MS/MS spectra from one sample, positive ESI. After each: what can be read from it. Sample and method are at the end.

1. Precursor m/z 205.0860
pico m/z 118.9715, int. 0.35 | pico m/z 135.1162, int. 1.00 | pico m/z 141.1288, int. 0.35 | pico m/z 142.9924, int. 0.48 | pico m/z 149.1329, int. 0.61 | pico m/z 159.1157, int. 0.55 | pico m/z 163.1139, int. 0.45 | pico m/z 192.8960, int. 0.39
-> Composition C12H13O3+; not identified further. A better scan would help confirm this. RT = 2490 s

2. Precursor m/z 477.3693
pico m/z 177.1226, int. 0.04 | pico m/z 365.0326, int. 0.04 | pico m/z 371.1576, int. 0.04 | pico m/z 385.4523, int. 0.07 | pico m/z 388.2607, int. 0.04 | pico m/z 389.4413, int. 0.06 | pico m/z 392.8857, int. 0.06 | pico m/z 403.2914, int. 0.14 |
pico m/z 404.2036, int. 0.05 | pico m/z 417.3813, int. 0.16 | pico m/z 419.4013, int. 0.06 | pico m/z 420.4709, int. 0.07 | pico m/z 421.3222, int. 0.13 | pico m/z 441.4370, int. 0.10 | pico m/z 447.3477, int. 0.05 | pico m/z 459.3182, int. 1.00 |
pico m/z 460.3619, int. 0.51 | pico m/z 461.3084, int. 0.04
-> Tentative composition C28H49N2O4+. A better scan would help confirm this. RT = 2498 s

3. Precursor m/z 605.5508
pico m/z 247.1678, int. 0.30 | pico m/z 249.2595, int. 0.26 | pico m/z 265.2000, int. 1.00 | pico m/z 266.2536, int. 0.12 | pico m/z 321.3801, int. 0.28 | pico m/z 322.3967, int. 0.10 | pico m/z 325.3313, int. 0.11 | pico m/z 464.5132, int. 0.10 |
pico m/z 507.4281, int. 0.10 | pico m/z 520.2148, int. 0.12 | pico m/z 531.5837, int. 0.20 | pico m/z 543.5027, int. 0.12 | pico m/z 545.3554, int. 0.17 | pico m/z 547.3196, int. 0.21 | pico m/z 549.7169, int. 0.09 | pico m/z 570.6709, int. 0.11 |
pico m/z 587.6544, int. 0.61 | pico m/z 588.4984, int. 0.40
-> Composition C39H73O4+; not identified further. A better scan would help confirm this. RT = 2500 s

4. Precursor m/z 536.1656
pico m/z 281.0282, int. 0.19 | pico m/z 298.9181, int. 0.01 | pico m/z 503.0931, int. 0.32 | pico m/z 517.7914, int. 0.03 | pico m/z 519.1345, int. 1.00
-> Reads as siloxane background ion. A better scan would help confirm this. RT = 2506 s

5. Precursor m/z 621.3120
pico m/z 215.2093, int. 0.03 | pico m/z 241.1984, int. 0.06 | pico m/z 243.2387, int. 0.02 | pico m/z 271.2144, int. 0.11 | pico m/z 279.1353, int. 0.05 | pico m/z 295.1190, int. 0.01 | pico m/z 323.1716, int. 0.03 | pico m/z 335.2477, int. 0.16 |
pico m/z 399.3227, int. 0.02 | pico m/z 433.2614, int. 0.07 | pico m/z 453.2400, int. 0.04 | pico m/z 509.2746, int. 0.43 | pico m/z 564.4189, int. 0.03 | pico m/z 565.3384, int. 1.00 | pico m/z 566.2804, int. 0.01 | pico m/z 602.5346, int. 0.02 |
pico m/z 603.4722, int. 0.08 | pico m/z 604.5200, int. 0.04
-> Composition C33H51O7P2+; not identified further. A better scan would help confirm this. Much of the strong signal is not assigned to this ion. RT = 2508 s

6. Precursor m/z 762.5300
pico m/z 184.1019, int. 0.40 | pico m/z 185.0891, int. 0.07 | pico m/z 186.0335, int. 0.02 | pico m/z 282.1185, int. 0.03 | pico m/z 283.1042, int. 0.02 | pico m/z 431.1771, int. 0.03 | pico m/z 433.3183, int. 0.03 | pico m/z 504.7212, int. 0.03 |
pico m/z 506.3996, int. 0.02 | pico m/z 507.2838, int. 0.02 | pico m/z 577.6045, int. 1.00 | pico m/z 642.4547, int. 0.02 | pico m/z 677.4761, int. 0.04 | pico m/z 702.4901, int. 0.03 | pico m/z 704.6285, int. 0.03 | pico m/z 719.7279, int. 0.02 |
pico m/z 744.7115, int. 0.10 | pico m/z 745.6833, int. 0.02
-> Tentative composition C40H77NO10P+. Another ion of the same compound would help confirm this. Much of the strong signal is not assigned to this ion. RT = 2524 s

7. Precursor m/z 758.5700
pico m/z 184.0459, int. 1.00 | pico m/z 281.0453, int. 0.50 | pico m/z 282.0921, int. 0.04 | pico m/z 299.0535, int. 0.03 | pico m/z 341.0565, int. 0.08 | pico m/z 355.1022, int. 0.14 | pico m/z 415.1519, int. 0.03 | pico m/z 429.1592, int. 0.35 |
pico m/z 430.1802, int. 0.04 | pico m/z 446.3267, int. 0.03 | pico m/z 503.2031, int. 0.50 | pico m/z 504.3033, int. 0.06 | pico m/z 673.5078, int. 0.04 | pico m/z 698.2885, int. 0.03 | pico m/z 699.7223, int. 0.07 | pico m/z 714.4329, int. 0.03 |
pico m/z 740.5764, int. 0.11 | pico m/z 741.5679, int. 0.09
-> Tentative composition C42H81NO8P+. RT = 2526 s

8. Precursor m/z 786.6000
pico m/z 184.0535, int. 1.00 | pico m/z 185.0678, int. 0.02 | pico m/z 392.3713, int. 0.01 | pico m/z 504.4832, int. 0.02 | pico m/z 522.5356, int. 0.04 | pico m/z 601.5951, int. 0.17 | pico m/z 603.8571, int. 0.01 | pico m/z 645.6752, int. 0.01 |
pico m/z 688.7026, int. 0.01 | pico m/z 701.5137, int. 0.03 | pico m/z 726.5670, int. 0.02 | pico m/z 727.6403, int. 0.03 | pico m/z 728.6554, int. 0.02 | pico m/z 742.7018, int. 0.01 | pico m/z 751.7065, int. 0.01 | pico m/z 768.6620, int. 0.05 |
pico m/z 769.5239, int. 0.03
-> Tentative composition C44H85NO8P+. RT = 2545 s

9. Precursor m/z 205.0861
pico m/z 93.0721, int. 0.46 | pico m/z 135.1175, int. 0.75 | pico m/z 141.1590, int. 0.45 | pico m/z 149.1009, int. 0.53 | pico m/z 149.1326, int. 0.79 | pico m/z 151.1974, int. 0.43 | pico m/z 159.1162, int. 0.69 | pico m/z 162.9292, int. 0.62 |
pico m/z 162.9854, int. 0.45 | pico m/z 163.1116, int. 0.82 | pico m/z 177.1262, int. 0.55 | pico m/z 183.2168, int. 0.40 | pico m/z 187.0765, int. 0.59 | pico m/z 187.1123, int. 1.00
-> Tentative composition C12H13O3+. A better scan would help confirm this. RT = 2554 s

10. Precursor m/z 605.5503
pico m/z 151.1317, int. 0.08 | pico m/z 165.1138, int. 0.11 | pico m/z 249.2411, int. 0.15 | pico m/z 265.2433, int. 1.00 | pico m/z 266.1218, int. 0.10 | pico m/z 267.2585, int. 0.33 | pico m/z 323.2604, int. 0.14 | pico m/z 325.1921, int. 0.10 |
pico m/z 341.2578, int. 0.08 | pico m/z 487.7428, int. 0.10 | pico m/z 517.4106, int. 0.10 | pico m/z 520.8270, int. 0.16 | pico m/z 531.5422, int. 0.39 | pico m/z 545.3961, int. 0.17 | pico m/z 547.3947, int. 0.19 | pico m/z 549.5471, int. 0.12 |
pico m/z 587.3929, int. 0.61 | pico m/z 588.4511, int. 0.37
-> Composition C39H73O4+; not identified further. A better scan would help confirm this. RT = 2563 s

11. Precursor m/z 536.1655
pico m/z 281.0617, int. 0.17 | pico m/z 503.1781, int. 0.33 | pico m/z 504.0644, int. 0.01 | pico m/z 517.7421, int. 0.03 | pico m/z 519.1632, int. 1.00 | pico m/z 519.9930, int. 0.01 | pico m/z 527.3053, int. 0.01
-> Reads as siloxane background ion. A better scan would help confirm this. RT = 2570 s

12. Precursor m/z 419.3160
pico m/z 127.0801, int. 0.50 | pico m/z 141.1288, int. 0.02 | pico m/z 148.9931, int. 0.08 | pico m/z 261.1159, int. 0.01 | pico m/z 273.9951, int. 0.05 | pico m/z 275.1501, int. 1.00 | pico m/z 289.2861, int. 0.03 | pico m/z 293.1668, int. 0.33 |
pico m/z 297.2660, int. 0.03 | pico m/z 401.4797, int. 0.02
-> Tentative composition C26H43O4+. A better scan would help confirm this. Much of the strong signal is not assigned to this ion. RT = 2578 s

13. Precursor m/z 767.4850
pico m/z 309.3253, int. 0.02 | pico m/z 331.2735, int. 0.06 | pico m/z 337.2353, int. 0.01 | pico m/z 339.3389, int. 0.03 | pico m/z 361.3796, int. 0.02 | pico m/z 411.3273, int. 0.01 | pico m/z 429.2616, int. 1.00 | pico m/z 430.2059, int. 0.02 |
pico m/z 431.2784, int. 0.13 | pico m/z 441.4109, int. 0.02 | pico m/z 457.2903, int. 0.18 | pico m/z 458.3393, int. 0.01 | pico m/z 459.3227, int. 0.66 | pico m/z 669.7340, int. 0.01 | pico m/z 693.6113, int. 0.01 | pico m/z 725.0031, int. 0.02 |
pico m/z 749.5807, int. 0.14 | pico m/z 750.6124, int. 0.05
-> C40H73NaO10P+; most likely C40H73O10P as [M+Na]+. No structure assigned. Class: Glycerophospholipids. A better scan would help confirm this. RT = 2580 s

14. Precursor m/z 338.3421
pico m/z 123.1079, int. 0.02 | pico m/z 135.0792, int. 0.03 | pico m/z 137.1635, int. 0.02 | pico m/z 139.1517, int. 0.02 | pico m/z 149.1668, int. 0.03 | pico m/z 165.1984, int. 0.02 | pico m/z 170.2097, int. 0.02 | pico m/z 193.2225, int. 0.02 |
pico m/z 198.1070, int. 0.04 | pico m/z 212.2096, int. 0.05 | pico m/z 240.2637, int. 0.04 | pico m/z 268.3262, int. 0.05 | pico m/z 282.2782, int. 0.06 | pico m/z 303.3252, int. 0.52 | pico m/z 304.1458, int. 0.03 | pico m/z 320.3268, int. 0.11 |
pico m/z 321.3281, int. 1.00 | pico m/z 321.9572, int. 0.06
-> Composition C22H44NO+; not identified further. A better scan would help confirm this. Much of the strong signal is not assigned to this ion. RT = 2581 s

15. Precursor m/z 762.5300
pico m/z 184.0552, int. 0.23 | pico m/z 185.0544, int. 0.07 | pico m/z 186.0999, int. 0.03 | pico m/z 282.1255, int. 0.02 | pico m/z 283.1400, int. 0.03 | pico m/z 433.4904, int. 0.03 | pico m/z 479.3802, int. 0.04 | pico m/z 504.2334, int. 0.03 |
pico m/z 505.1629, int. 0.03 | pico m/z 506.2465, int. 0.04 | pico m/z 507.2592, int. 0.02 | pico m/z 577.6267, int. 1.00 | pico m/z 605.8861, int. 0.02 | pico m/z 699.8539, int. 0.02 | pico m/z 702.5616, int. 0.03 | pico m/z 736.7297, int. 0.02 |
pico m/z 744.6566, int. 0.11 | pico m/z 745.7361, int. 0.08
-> Tentative composition C40H77NO10P+. Another ion of the same compound would help confirm this. Much of the strong signal is not assigned to this ion. RT = 2586 s

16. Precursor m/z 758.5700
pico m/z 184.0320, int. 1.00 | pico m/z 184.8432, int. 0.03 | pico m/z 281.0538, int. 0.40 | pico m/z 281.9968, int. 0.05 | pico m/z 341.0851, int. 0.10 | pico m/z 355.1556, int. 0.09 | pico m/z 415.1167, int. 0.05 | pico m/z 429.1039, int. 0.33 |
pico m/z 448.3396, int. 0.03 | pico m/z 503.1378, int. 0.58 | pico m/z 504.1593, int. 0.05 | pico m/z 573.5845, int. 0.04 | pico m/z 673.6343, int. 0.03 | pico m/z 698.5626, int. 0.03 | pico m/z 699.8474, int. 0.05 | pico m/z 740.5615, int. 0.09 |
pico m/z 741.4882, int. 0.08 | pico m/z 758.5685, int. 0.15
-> Tentative composition C42H81NO8P+. RT = 2590 s

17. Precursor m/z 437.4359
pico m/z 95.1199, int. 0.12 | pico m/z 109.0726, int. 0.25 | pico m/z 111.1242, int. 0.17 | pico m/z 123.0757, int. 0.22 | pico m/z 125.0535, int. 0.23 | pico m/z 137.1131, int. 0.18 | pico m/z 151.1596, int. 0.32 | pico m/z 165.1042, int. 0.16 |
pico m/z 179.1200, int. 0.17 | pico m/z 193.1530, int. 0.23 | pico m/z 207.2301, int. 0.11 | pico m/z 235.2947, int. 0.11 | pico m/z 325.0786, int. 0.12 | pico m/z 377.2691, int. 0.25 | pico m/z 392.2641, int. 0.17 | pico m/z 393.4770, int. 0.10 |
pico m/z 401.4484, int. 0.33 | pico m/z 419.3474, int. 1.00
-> Composition C29H57O2+; not identified further. A better scan would help confirm this. Much of the strong signal is not assigned to this ion. RT = 2591 s

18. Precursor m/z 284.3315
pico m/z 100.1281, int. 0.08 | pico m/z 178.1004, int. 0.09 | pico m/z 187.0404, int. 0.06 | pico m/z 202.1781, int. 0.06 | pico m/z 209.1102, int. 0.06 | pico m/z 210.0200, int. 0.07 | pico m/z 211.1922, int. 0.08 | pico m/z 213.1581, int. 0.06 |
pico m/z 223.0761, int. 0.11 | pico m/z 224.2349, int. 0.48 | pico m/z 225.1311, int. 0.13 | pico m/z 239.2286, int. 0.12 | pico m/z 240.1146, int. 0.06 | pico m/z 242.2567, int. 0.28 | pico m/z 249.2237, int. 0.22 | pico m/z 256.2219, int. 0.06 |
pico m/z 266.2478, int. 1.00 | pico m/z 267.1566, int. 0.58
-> Tentative composition C19H42N+. RT = 2608 s

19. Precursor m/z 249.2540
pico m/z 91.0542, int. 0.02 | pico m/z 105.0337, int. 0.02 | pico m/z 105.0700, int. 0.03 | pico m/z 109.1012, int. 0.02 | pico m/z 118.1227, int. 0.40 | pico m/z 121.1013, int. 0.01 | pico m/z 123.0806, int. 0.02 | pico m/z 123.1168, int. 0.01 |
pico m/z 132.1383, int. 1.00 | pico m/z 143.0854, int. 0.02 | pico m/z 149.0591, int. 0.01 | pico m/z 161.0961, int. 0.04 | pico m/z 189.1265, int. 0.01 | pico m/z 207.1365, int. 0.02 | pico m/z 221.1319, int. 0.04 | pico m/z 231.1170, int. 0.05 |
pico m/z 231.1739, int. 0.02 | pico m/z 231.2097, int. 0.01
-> Low-mass fragments fit 132.1383 C7H18NO+, 118.1227 C6H16NO+. No formula scored well. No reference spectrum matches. RT = 2615 s

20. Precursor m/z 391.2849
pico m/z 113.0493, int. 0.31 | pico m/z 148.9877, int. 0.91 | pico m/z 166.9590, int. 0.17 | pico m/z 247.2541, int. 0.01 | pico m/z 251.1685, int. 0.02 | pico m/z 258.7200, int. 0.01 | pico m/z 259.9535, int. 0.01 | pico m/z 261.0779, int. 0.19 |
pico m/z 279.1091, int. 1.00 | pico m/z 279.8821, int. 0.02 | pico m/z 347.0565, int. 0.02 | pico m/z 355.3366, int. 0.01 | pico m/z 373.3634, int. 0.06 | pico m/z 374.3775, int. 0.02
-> Tentative composition C24H39O4+. A better scan would help confirm this. Much of the strong signal is not assigned to this ion. RT = 2618 s

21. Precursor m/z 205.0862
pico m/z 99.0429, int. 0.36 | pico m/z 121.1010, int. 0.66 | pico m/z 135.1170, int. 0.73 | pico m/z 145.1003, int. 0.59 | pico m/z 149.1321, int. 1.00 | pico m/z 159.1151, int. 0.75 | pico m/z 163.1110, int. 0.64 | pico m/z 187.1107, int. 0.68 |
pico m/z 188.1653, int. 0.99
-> Tentative composition C12H13O3+. The call may need more than this one scan. RT = 2618 s

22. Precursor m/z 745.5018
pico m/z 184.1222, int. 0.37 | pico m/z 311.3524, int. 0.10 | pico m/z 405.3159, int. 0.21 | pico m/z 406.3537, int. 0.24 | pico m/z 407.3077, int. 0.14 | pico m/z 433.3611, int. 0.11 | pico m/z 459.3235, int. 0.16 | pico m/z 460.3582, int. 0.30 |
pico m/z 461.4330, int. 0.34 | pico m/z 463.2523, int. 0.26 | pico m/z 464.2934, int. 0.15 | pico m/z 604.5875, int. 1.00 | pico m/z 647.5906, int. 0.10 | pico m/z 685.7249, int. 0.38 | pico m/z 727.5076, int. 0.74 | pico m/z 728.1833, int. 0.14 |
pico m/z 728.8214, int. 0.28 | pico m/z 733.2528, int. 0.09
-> Tentative composition C40H74O10P+. Another ion of the same compound would help confirm this. RT = 2630 s

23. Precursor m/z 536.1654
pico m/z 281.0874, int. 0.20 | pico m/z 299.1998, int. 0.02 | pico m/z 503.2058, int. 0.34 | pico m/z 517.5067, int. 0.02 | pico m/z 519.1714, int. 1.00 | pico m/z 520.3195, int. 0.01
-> Reads as siloxane background ion. A better scan would help confirm this. RT = 2634 s

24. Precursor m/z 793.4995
pico m/z 95.0855, int. 0.03 | pico m/z 109.1013, int. 0.03 | pico m/z 120.9661, int. 0.55 | pico m/z 184.0732, int. 0.04 | pico m/z 195.0031, int. 0.08 "C3H9NaO6P+" | pico m/z 311.2581, int. 0.17 "C19H35O3+" | pico m/z 335.2571, int. 0.03 | pico m/z 337.2736, int. 1.00 "C21H37O3+" |
pico m/z 339.2903, int. 0.04 | pico m/z 359.2558, int. 0.26 "C21H36NaO3+" | pico m/z 363.2894, int. 0.14 "C23H39O3+" | pico m/z 385.2704, int. 0.05 | pico m/z 431.2171, int. 0.11 "C19H37NaO7P+" | pico m/z 439.2220, int. 0.03 | pico m/z 455.2187, int. 0.03 | pico m/z 457.2323, int. 0.81 "C21H39NaO7P+" |
pico m/z 459.2455, int. 0.03 | pico m/z 483.2480, int. 0.12 "C23H41NaO7P+"
-> Tentative composition C42H75NaO10P+. RT = 2634 s

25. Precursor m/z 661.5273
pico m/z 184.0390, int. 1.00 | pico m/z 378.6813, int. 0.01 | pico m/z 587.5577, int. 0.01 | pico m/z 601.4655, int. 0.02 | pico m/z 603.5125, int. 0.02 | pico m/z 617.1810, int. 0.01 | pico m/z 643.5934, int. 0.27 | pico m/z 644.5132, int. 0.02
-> Candidate ion formulas, none certain: C36H74N2O6P+ (50% of fragment height). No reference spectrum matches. RT = 2637 s

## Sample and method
Source: Homo sapiens
Acquired on: LTQ Orbitrap Velos
Time: 12 h
Material: primary human airway epithelial cells
Treatment: icMERS-CoV infection
Extract: MPLEx chloroform/methanol, lipid phase
Method: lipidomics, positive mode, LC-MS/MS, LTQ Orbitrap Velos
Data set: Primary human airway epithelial cells lipidome response to an icMERS coronavirus
